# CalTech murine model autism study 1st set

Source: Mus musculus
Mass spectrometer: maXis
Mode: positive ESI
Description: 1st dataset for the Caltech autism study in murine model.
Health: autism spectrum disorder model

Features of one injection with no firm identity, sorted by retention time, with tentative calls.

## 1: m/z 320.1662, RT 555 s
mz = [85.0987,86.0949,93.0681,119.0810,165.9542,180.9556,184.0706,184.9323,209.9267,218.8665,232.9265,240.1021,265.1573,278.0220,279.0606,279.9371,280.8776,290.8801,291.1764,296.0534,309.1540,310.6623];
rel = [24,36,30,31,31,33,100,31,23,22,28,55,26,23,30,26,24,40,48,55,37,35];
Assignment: Fragments with one fitting formula: 86.0949 C5H12N+. No confident formula. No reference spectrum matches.

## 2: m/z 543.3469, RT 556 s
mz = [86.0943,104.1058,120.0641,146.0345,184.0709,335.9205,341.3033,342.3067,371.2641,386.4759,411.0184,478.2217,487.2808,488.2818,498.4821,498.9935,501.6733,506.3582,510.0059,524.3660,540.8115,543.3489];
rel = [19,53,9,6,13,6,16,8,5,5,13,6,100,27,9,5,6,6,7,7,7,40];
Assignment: Neutral losses: C4H8 to 487.2808. Fragments with one fitting formula: 120.0641 C4H10NO3+, 104.1058 C5H14NO+. Often a marker: 104.1058 (choline); isomers are possible. No confident formula. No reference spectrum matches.

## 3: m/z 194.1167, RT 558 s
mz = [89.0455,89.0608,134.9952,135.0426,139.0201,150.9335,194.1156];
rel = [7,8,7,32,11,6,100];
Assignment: Best ion formula, uncertain: C11H16NO2+.

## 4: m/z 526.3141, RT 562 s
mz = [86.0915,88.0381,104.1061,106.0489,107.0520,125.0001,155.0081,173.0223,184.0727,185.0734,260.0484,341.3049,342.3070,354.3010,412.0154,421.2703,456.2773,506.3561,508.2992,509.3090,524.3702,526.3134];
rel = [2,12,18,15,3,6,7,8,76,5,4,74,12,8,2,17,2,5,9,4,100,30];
label = ["","C3H6NO2+","C5H14NO+","C3H8NO3+","","","","","C5H15NO4P+","","","C21H41O3+","","","","C21H42O6P+","","","C24H47NO8P+","","","C24H49NO9P+ (precursor)"]
Assignment: Composition C24H49NO9P+; not identified further.

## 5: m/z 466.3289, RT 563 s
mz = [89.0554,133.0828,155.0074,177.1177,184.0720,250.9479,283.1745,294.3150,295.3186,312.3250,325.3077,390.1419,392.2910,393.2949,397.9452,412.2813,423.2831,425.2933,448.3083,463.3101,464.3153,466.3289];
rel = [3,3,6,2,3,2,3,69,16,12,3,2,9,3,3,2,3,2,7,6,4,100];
label = ["","","","","C5H15NO4P+","","","C20H40N+","","C20H42NO+","","","C20H43NO4P+","","","","C21H44O6P+","","","","","C23H49NO6P+ (precursor)"]
Assignment: Tentatively the lipid LPE O-18:1 (C23H48NO6P, [M+H]+). A better scan would help confirm this.

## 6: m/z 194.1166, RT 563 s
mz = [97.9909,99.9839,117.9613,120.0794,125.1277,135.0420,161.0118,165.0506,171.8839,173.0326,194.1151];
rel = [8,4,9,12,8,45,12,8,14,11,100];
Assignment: Composition C11H16NO2+; not identified further. A better scan would help confirm this.

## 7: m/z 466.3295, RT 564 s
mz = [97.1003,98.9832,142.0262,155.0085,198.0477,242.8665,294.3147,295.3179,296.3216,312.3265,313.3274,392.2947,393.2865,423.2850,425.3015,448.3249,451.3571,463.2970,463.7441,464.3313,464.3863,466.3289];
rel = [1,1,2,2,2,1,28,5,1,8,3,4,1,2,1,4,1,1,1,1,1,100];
label = ["","H4O4P+","C2H9NO4P+","C3H8O5P+","","","C20H40N+","","","","","","","C21H44O6P+","","","","","","","","C23H49NO6P+ (precursor)"]
Assignment: Tentatively the lipid LPE O-18:1 (C23H48NO6P, [M+H]+). A better scan would help confirm this.

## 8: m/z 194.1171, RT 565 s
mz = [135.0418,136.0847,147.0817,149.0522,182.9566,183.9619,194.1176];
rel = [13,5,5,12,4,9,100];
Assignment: Best ion formula, uncertain: C11H16NO2+. A better scan would help confirm this.

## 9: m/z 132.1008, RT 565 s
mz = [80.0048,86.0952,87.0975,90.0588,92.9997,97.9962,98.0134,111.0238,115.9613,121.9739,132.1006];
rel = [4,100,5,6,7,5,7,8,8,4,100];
label = ["","C5H12N+","","","","","","","","","C6H14NO2+ (precursor)"]
Assignment: Tentatively Leucine, CC(C)CC(N)C(=O)O or a related isomer (C6H13NO2, [M+H]+).
Structure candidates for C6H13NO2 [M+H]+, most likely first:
Leucine, CC(C)CC(N)C(=O)O (50%)
Isoleucine, CCC(C)C(N)C(=O)O (7%)
other (43%)

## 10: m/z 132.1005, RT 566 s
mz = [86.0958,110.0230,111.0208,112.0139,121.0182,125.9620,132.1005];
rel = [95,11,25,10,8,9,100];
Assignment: Neutral losses: CH2O2 to 86.0958. Fragments with one fitting formula: 86.0958 C5H12N+. Often a marker: 86.0958 (leucine or isoleucine immonium); isomers are possible. No confident formula. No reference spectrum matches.

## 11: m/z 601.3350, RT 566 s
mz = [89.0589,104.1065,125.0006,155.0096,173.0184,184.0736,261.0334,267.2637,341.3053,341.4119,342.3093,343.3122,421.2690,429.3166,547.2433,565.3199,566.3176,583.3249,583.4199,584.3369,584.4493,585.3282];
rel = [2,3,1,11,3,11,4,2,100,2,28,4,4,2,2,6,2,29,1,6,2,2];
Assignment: Composition C27H54O12P+; not identified further. A better scan would help confirm this.

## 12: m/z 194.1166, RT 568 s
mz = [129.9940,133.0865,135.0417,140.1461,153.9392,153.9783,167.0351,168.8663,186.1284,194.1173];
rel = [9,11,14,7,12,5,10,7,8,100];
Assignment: Best ion formula, uncertain: C11H16NO2+. A better scan would help confirm this.

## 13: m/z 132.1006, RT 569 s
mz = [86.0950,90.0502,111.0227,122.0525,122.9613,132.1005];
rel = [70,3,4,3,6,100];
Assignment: Neutral losses: CH2O2 to 86.0950. Fragments with one fitting formula: 86.0950 C5H12N+. Often a marker: 86.0950 (leucine or isoleucine immonium); isomers are possible. No confident formula. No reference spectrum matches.

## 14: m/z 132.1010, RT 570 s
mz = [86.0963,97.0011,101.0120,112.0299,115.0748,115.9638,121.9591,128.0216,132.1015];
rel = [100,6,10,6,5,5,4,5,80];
label = ["C5H12N+","","","","C6H11O2+","","","","C6H14NO2+ (precursor)"]
Assignment: C6H14NO2+; most likely C6H13NO2 as [M+H]+. No structure assigned.

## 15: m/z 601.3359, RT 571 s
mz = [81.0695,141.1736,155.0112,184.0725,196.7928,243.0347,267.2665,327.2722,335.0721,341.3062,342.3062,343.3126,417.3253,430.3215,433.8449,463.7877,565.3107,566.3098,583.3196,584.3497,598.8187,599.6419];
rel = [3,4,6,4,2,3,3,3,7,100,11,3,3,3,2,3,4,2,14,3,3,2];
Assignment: Composition C27H54O12P+; not identified further. A better scan would help confirm this.

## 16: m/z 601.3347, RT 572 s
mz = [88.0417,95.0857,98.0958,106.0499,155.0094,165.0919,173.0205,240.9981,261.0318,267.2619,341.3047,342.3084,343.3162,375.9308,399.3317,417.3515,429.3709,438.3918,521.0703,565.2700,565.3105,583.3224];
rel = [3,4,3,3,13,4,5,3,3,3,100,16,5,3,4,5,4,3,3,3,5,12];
label = ["","","","","C3H8O5P+","","C3H10O6P+","","","","C21H41O3+","","","","","","","","","","C27H50O10P+","C27H52O11P+"]
Assignment: Probably LPI 18:0, C27H53O12P, as [M+H]+. A better scan would help confirm this.

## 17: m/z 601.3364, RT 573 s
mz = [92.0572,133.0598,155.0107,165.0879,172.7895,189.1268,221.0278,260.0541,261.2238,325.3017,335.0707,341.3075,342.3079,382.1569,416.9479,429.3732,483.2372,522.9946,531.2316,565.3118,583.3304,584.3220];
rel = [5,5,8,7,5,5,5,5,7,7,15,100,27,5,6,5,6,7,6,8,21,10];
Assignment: Composition C27H54O12P+; not identified further. A better scan would help confirm this.

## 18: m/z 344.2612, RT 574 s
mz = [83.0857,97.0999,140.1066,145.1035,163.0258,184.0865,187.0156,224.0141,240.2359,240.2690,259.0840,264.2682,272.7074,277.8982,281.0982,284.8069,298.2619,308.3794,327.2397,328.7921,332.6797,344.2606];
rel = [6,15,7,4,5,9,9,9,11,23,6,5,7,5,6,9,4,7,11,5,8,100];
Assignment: Fragments with one fitting formula: 140.1066 C8H14NO+, 97.0999 C7H13+, 83.0857 C6H11+. No confident formula. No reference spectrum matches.

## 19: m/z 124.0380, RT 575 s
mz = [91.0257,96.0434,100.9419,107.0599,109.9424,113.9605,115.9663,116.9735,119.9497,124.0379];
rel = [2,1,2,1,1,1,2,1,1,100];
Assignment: Neutral losses: CO to 96.0434. No confident formula. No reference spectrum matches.

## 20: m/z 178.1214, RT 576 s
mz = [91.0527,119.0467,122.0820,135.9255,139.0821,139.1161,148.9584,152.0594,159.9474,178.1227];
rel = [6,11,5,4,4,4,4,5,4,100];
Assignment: Composition C11H16NO+; not identified further. A better scan would help confirm this.

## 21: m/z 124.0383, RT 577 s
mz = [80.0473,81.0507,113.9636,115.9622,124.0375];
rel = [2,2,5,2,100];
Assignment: Composition C6H6NO2+; not identified further. A better scan would help confirm this.

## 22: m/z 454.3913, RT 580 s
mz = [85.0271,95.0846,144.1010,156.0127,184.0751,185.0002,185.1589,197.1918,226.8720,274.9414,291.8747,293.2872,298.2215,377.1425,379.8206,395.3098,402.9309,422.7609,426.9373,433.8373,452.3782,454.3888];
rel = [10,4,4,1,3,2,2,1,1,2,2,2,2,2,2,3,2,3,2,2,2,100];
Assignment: Best ion formula, uncertain: C27H52NO4+. A better scan would help confirm this.
